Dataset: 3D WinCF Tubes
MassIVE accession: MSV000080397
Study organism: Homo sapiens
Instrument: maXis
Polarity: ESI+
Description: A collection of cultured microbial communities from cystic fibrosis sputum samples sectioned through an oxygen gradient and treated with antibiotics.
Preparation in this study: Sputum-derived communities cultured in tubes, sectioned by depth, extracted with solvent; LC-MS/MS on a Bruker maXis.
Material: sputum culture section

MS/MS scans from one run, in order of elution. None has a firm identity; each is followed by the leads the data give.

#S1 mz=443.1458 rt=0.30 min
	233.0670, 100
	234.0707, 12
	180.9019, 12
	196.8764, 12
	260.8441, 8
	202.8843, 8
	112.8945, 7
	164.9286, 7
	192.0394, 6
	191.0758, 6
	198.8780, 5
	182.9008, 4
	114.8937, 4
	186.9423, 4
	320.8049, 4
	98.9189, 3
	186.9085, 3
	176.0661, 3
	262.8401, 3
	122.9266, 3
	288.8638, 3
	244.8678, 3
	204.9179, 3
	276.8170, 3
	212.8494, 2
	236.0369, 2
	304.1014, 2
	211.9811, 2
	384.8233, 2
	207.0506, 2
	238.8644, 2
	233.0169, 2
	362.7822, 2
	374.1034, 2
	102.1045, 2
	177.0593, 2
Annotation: Tentatively Pyocyanin, C[n+]1c2ccccc2nc2c([O-])cccc21 (C13H10N2O, [2M+Na]+). This ion alone may not settle the call.
Annotated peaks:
  233.0670 C13H10N2NaO+

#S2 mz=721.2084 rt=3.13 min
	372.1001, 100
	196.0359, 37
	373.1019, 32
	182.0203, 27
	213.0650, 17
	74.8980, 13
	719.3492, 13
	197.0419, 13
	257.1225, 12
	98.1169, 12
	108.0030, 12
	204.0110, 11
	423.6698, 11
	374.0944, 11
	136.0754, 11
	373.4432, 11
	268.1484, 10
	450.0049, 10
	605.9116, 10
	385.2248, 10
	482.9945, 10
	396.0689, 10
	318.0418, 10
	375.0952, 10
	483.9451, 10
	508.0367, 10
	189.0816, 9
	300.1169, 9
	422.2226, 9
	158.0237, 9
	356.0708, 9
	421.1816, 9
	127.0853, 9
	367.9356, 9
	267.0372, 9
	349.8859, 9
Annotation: Best ion formula, uncertain: C32H38N6NaO8S2+.
Annotated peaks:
  136.0754 C8H10NO+
  127.0853 C6H11N2O+

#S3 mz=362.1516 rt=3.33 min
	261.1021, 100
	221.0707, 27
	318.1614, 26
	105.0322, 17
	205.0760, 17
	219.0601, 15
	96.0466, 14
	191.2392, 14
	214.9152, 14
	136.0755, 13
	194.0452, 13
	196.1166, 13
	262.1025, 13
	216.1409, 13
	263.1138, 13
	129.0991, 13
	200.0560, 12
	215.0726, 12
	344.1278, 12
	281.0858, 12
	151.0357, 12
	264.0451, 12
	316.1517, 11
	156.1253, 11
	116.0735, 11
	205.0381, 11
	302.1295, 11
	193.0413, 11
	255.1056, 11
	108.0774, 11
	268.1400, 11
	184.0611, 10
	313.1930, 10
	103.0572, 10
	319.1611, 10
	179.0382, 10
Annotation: Likely Levofloxacin, CC1COc2c(N3CCN(C)CC3)c(F)cc3c(=O)c(C(=O)O)cn1c23 (C18H20FN3O4, [M+H]+). Likely class: Quinolines and derivatives.
Annotated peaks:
  318.1614 C17H21FN3O2+ (loss of CO2)
  302.1295 C16H17FN3O2+ (loss of C2H4O2)
  221.0707 C11H10FN2O2+
  219.0601 C16H8F+
  205.0760 C11H10FN2O+
  194.0452 C9H8NO4+
  193.0413 C9H6FN2O2+
  105.0322 C7H5O+
  96.0466 C2H7FNO2+
Chance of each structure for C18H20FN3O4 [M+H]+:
  Levofloxacin, CC1COc2c(N3CCN(C)CC3)c(F)cc3c(=O)c(C(=O)O)cn1c23, p=79%
  not listed, p=21%

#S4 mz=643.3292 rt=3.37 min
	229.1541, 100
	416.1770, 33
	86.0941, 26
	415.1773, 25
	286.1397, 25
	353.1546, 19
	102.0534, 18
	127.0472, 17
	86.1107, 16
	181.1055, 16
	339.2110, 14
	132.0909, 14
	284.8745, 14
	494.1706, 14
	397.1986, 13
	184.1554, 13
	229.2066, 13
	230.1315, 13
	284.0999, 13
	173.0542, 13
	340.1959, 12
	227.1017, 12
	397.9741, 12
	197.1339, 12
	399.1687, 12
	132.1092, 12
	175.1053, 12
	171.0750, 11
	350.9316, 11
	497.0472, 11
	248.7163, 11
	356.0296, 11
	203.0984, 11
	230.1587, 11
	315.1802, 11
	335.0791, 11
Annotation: Likely formula C28H46N6O11 ([M+H]+, ion C28H47N6O11+). Likely class: Polypeptides. A better scan would help confirm this.
Annotated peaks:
  416.1770 C16H26N5O8+
  399.1687 C13H27N4O10+
  397.1986 C19H29N2O7+
  286.1397 C12H20N3O5+
  229.1541 C11H21N2O3+
  184.1554 C8H18N5+
  181.1055 C7H17O5+
  173.0542 C6H9N2O4+
  171.0750 C7H11N2O3+

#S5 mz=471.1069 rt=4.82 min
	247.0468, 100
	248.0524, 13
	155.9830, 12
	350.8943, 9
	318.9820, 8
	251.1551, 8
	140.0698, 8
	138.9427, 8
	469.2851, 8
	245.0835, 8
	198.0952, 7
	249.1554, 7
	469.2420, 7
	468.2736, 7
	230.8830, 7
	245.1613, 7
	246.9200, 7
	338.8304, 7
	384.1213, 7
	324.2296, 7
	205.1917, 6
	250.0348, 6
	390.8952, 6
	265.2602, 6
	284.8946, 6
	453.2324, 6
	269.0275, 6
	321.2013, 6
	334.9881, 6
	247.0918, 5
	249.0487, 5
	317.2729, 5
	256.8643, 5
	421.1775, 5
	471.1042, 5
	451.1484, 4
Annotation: Tentatively phenazine-1-carboxylic acid, O=C(O)c1cccc2nc3ccccc3nc12 or a related isomer (C13H8N2O2, [2M+Na]+). This ion alone may not settle the call.

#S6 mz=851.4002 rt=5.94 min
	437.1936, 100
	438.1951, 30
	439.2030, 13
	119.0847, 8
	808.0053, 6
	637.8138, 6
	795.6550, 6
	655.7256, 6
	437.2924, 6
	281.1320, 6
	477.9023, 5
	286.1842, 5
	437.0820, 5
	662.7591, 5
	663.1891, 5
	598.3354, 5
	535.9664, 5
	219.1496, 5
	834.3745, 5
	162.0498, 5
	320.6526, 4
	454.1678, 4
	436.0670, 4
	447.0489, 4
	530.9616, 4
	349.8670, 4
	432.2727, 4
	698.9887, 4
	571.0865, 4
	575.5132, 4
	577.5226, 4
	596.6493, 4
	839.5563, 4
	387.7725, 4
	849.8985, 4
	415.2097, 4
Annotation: Best ion formula, uncertain: C48H60NaO12+. A better scan would help confirm this.
Annotated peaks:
  571.0865 C28H20NaO12+
  281.1320 C22H17+
  119.0847 C9H11+

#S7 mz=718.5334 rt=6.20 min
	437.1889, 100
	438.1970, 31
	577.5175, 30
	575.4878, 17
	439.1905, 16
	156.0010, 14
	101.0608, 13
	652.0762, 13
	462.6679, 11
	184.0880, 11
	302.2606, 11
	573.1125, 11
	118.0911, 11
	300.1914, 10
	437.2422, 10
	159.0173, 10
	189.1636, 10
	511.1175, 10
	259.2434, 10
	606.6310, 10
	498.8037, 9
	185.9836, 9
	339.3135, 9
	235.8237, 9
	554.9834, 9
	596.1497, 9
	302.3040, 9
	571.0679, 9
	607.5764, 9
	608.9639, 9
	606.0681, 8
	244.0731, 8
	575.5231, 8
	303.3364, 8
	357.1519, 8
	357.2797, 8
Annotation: Best ion formula, uncertain: C39H77NO8P+. A better scan would help confirm this. Some main peaks are unassigned, so the spectrum may be mixed.

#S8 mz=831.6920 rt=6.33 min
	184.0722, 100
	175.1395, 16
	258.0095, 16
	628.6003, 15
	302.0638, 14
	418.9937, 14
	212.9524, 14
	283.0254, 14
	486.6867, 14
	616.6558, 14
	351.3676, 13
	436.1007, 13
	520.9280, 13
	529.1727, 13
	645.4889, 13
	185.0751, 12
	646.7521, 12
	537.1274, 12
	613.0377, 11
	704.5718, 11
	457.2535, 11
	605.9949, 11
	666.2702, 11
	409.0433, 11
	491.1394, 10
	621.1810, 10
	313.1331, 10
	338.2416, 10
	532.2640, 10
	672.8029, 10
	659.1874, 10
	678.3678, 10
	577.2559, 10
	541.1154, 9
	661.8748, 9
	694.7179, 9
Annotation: A weak lead: SM 42:1;O3, C47H95N2O7P, [M+H]+.

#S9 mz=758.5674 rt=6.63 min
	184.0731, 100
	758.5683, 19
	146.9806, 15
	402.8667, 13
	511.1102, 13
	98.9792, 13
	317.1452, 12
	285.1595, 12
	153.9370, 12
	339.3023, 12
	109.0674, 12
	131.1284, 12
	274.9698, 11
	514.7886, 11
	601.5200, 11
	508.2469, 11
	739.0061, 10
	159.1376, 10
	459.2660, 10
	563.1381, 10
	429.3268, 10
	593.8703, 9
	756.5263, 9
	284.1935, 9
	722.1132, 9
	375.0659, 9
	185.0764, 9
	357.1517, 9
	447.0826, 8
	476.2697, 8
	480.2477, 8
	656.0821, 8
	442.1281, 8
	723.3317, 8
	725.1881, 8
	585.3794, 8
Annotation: Likely formula C42H80NO8P ([M+H]+, ion C42H81NO8P+). Likely class: Glycerophospholipids.
Annotated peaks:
  758.5683 C42H81NO8P+ precursor
  601.5200 C39H69O4+
  339.3023 C25H39+
  285.1595 C15H26O3P+
  159.1376 C9H19O2+

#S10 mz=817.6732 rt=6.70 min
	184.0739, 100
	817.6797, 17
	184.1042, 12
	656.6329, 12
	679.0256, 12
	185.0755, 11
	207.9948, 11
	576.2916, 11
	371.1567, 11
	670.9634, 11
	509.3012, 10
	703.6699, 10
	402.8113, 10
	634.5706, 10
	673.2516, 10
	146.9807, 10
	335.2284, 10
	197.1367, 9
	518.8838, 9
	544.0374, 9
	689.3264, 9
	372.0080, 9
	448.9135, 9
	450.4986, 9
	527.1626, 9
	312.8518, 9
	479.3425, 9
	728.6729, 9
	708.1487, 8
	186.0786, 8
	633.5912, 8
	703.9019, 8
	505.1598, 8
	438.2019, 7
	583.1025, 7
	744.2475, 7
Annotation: Likely the lipid PC O-38:2 (C46H90NO7P, [M+NH4]+). A better scan would help confirm this.
Annotated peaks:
  817.6797 C46H94N2O7P+ precursor
  656.6329 C44H82NO2+
  634.5706 C40H76NO4+
  450.4986 C31H64N+

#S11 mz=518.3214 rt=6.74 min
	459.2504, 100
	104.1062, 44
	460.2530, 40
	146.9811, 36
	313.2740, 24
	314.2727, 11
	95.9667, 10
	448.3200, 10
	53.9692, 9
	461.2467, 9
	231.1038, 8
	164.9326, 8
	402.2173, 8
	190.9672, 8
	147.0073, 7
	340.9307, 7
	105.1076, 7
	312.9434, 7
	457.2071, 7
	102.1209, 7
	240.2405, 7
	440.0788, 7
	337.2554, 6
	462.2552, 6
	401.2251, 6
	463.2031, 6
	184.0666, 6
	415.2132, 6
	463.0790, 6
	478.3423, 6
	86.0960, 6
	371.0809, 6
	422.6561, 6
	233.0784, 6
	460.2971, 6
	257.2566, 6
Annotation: A weak lead: LPC 16:0, C24H50NO7P, [M+Na]+.
Annotated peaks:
  462.2552 C20H42NNaO7P+ (loss of C4H8)
  459.2504 C21H41NaO7P+ (loss of C3H9N)
  448.3200 C23H47NO5P+ (loss of CH3NaO2)
  313.2740 C19H37O3+
  146.9811 C2H5NaO4P+
  104.1062 C5H14NO+
  86.0960 C5H12N+

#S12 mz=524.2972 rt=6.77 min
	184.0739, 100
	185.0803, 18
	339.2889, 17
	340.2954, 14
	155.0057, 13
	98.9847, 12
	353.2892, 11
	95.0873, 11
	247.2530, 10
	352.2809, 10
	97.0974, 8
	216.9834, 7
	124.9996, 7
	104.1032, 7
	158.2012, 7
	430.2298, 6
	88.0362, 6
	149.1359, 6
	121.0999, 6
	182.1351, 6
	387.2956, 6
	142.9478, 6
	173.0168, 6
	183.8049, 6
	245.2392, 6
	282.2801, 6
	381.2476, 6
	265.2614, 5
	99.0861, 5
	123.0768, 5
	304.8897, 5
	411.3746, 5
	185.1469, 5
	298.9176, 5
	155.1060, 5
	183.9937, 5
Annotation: Best ion formula, uncertain: C24H47NO9P+. Likely class: Glycerophospholipids.
Annotated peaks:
  352.2809 C21H38NO3+
  339.2889 C21H39O3+
  282.2801 C18H36NO+
  185.0803 C9H13O4+
  155.1060 C9H15O2+
  124.9996 C2H6O4P+
  121.0999 C9H13+
  98.9847 H4O4P+

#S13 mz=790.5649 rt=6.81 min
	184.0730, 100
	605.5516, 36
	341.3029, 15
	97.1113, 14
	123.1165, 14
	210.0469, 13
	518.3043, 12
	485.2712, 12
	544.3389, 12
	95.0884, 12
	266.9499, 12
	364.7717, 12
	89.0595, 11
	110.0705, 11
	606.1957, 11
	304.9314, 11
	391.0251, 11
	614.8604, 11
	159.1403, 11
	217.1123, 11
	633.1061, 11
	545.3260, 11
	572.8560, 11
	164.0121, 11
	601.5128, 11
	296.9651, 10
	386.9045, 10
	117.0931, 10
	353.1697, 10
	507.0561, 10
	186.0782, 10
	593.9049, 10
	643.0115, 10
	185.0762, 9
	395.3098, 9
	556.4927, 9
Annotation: Best ion formula, uncertain: C42H81NO10P+. A better scan would help confirm this.
Annotated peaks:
  605.5516 C39H73O4+
  556.4927 C33H66NO5+
  544.3389 C28H51NO7P+
  518.3043 C22H49NO10P+
  353.1697 C15H30O7P+
  341.3029 C21H41O3+
  123.1165 C9H15+

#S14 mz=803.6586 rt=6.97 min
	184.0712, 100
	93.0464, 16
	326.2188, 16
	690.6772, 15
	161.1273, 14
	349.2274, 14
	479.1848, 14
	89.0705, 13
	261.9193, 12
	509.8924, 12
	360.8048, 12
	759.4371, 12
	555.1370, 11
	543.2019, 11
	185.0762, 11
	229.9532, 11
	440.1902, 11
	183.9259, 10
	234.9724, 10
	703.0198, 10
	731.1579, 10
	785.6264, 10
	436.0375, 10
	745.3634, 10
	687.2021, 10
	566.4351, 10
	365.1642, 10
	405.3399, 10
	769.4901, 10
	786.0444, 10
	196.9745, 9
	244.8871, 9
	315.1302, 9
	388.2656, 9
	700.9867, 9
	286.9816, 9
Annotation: Best ion formula, uncertain: C45H92N2O7P+. A better scan would help confirm this.

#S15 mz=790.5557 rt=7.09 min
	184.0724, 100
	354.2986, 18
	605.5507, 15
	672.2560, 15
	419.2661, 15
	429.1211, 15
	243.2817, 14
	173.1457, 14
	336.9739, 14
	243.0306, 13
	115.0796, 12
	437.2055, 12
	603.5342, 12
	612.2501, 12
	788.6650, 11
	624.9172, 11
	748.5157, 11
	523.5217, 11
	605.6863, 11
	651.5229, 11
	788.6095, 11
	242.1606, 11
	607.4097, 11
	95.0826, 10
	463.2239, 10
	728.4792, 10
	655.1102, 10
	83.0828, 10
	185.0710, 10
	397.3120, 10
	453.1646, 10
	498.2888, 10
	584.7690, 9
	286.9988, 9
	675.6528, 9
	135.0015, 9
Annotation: Best ion formula, uncertain: C42H81NO10P+. Likely class: Glycerophospholipids.
Annotated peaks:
  748.5157 C39H75NO10P+ (loss of C3H6)
  728.4792 C39H71NO9P+ (loss of C3H10O)
  651.5229 C39H71O7+
  605.5507 C39H73O4+
  603.5342 C39H71O4+
  523.5217 C38H67+
  397.3120 C27H41O2+
  354.2986 C21H40NO3+
